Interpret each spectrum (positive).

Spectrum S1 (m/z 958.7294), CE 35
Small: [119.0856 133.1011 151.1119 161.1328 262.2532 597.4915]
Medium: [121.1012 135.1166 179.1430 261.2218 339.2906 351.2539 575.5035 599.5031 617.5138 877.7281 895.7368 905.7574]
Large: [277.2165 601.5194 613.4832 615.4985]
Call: Small ions: 161.1328 C12H17+, 151.1119 C10H15O+, 135.1166 C10H15+, 133.1011 C10H13+, 121.1012 C9H13+, 119.0856 C9H11+. The spectrum may be mixed. Retention time: 8.7 min.

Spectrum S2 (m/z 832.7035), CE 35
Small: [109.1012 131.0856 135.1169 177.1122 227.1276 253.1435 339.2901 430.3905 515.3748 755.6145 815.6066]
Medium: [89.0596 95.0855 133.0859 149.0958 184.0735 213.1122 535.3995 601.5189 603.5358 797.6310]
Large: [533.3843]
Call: Small ions: 149.0958 C10H13O+, 135.1169 C10H15+, 133.0859 C6H13O3+, 131.0856 C10H11+, 109.1012 C8H13+, 95.0855 C7H11+, 89.0596 C4H9O2+. Commonly read as 133.0859 (polyethylene glycol unit), 89.0596 (polyethylene glycol unit), though other structures fit. The spectrum may be mixed. Retention time: 8.8 min.

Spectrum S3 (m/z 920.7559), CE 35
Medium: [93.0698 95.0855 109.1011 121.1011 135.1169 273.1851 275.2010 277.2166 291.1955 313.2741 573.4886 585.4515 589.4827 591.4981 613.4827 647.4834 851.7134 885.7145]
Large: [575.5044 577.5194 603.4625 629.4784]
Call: Ion formula probably C55H102NO9+. Retention time: 8.8 min.
Peak formulas, by exact mass: 885.7145 = C55H97O8+; 603.4625 = C37H63O6+; 591.4981 = C37H67O5+; 589.4827 = C37H65O5+; 577.5194 = C37H69O4+; 575.5044 = C37H67O4+; 573.4886 = C37H65O4+; 313.2741 = C19H37O3+; 291.1955 = C18H27O3+; 277.2166 = C18H29O2+; 275.2010 = C18H27O2+; 273.1851 = C18H25O2+; 135.1169 = C10H15+; 121.1011 = C9H13+; 109.1011 = C8H13+; 95.0855 = C7H11+; 93.0698 = C7H9+

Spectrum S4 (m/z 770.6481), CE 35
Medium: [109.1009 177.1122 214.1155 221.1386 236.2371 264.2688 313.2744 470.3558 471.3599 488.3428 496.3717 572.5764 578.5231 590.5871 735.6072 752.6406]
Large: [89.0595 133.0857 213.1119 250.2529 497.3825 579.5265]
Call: Ion formula probably C45H88NO8+. A better scan would help confirm this. The spectrum may be mixed. Retention time: 8.9 min.
Peak formulas, by exact mass: 752.6406 = C45H86NO7+; 590.5871 = C39H76NO2+; 572.5764 = C39H74NO+; 497.3825 = C29H53O6+; 313.2744 = C19H37O3+; 264.2688 = C18H34N+; 250.2529 = C17H32N+; 236.2371 = C16H30N+; 213.1119 = C11H17O4+; 109.1009 = C8H13+

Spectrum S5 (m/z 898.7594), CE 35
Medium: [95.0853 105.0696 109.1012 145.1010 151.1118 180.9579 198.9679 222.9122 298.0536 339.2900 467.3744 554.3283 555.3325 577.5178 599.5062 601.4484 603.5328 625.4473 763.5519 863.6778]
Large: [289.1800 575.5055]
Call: Small ions: 151.1118 C10H15O+, 145.1010 C11H13+, 109.1012 C8H13+, 105.0696 C8H9+, 95.0853 C7H11+. Retention time: 9.0 min.

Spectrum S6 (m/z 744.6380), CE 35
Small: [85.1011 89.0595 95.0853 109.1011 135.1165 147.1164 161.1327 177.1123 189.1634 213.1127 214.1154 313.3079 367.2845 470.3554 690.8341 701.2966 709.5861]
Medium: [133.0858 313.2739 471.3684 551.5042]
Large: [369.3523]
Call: Tentatively CCCCCCCCCCCCCCCC(=O)OC(CO)COCC(COC(=O)CCCC)OC(=O)CCCCCCCCCCCCCCC or a related isomer (C43H82O8, [M+NH4]+). A better scan would help confirm this. Retention time: 9.0 min.
Peak formulas, by exact mass: 551.5042 = C35H67O4+; 471.3684 = C27H51O6+; 369.3523 = C27H45+; 367.2845 = C22H39O4+; 313.2739 = C19H37O3+; 161.1327 = C12H17+; 147.1164 = C11H15+; 135.1165 = C10H15+; 109.1011 = C8H13+; 95.0853 = C7H11+

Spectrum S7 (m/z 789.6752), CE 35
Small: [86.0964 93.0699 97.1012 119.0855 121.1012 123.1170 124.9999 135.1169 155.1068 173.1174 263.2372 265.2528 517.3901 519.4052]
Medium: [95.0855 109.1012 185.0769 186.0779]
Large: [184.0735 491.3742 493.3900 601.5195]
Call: Small ions: 173.1174 C9H17O3+, 109.1012 C8H13+, 95.0855 C7H11+. Retention time: 9.0 min.

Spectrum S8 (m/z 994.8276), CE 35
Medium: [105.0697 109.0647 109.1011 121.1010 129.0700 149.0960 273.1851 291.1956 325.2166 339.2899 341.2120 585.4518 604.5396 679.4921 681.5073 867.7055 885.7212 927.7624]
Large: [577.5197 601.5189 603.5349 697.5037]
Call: Small ions: 149.0960 C10H13O+, 129.0700 C10H9+, 121.1010 C9H13+, 109.1011 C8H13+, 109.0647 C7H9O+, 105.0697 C8H9+. Retention time: 9.2 min.

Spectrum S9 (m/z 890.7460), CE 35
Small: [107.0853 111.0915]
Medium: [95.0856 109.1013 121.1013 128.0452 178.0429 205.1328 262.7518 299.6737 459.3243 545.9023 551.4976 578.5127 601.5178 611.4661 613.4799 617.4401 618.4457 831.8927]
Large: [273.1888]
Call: Small ions: 121.1013 C9H13+, 111.0915 C6H11N2+, 109.1013 C8H13+, 107.0853 C8H11+, 95.0856 C7H11+. Retention time: 9.2 min.

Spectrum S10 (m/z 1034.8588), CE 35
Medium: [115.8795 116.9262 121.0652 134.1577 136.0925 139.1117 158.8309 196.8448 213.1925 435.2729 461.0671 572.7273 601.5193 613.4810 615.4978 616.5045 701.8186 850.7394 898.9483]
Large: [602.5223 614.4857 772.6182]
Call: Small ions: 139.1117 C9H15O+, 121.0652 C8H9O+. Retention time: 9.5 min.

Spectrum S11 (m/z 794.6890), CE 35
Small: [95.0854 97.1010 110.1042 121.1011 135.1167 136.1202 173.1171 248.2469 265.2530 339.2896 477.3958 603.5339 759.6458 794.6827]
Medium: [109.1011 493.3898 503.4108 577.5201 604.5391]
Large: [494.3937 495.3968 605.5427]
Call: Ion formula probably C48H92NO7+. Retention time: 9.5 min.

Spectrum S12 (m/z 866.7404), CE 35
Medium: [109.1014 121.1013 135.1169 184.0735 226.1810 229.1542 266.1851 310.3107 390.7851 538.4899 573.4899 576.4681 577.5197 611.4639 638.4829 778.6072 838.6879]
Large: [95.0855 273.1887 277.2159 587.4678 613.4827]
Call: Small ions: 135.1169 C10H15+, 121.1013 C9H13+, 109.1014 C8H13+, 95.0855 C7H11+. The spectrum may be mixed. Retention time: 9.7 min.

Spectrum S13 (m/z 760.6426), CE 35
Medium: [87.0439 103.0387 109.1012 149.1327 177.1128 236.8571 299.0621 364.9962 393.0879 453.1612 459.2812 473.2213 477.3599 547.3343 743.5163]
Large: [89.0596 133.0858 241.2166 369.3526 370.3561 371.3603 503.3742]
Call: Small ions: 149.1327 C11H17+, 133.0858 C6H13O3+, 109.1012 C8H13+, 103.0387 C4H7O3+, 89.0596 C4H9O2+, 87.0439 C4H7O2+. Commonly read as 133.0858 (polyethylene glycol unit), 89.0596 (polyethylene glycol unit), though other structures fit. Retention time: 9.7 min.

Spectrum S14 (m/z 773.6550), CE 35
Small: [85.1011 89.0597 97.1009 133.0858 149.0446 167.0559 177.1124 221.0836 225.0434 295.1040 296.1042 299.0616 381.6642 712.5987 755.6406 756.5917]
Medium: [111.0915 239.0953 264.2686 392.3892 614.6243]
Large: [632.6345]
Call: Losses from the precursor: C2H8NO4P to 632.6345. Small ions: 111.0915 C6H11N2+. Retention time: 9.8 min.

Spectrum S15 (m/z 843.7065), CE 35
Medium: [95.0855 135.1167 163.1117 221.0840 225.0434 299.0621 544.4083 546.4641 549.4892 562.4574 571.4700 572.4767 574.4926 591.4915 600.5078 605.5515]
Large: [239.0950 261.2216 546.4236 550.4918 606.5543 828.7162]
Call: Small ions: 163.1117 C11H15O+, 135.1167 C10H15+, 95.0855 C7H11+. The spectrum may be mixed. Retention time: 10.1 min.

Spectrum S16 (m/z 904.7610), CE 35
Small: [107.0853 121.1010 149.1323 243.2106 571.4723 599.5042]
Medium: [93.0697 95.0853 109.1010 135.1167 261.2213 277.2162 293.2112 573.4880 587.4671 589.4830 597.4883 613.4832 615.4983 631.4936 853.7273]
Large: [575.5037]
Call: Ion formula probably C55H102NO8+. Retention time: 10.1 min.
Peak formulas, by exact mass: 631.4936 = C39H67O6+; 615.4983 = C39H67O5+; 599.5042 = C39H67O4+; 589.4830 = C37H65O5+; 587.4671 = C37H63O5+; 575.5037 = C37H67O4+; 573.4880 = C37H65O4+; 571.4723 = C37H63O4+; 293.2112 = C18H29O3+; 277.2162 = C18H29O2+; 261.2213 = C18H29O+; 243.2106 = C18H27+; 149.1323 = C11H17+; 135.1167 = C10H15+; 121.1010 = C9H13+; 109.1010 = C8H13+; 107.0853 = C8H11+; 95.0853 = C7H11+; 93.0697 = C7H9+

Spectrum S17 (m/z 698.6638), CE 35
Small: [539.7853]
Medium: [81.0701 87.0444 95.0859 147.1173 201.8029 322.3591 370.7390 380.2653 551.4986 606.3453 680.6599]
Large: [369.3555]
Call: Ion formula probably C43H88NO5+. A better scan would help confirm this. Some main peaks are unassigned, so the spectrum may be mixed. Retention time: 10.2 min.

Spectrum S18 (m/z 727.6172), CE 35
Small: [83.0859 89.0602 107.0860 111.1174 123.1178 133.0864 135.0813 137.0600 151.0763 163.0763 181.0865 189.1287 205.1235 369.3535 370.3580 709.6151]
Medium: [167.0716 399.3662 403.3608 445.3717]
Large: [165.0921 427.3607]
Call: Small ions: 137.0600 C8H9O2+, 89.0602 C4H9O2+, 83.0859 C6H11+. Retention time: 10.5 min.

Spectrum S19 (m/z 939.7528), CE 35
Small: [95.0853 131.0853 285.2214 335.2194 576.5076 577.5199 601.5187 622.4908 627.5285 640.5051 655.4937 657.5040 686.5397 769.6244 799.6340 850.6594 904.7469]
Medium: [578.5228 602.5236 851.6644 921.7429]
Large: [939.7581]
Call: Ion formula probably C57H102NaO8+. The selected precursor is its M+2 isotope peak. Retention time: 10.5 min.

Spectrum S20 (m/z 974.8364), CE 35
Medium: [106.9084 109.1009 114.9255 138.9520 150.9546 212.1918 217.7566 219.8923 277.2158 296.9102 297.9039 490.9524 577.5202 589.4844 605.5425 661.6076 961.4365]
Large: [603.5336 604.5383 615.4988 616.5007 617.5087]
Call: Ion formula probably C60H112NO8+. A better scan would help confirm this. Retention time: 10.5 min.

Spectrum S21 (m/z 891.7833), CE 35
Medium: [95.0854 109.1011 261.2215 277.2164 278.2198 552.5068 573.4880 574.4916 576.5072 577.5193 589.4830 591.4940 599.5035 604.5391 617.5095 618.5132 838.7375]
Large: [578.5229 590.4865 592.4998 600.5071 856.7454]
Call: The ion is C55H104NO7+. The selected precursor is its M+1 isotope peak. Retention time: 10.7 min.

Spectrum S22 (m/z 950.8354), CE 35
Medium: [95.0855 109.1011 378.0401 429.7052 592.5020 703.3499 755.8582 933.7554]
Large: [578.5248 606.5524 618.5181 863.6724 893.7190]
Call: Small ions: 109.1011 C8H13+, 95.0855 C7H11+. Retention time: 10.8 min.

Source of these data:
Species: Homo sapiens
MS platform: Obitrap ID-X Tribrid
Clinical group: deceased body donor
Method: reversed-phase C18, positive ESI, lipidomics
Material: tibial bone
Time: 2-10 days (fresh, pre-placement)
Decomposition stage: Fresh
Data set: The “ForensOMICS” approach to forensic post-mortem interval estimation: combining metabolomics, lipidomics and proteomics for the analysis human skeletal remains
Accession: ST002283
